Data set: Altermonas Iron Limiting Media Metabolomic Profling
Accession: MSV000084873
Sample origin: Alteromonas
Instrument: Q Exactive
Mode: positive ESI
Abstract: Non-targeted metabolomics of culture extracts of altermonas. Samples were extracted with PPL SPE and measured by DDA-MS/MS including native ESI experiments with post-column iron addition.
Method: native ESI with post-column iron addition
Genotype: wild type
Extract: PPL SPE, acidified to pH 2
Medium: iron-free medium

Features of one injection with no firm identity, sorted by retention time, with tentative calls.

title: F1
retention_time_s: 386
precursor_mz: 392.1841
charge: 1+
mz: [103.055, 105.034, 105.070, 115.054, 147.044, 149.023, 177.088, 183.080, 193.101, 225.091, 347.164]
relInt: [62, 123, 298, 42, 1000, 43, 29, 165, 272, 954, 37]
Low-mass fragments fit 105.070 C8H9+, 103.055 C8H7+. Formula candidates: C24H26NO4+ 0.12.

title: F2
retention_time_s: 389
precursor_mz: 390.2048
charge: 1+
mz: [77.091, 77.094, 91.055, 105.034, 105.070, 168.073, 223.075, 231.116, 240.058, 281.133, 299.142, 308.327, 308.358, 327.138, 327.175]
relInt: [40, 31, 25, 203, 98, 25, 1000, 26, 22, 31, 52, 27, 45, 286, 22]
Low-mass fragments fit 105.070 C8H9+. Formula candidates: C17H32N3O5S+ 0.12; C25H28NO3+ 0.10.

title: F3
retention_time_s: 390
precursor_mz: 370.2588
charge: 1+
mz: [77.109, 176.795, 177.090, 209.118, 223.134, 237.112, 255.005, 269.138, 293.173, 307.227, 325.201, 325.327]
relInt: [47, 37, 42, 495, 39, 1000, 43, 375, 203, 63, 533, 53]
Tentative composition C20H36NO5+. Confidence 0.60.
Annotated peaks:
177.090 C11H13O2+
209.118 C12H17O3+
269.138 C14H21O5+
293.173 C17H25O4+ (C3H11NO lost)
307.227 C19H31O3+ (CH5NO2 lost)
325.201 C18H29O5+ (C2H7N lost)
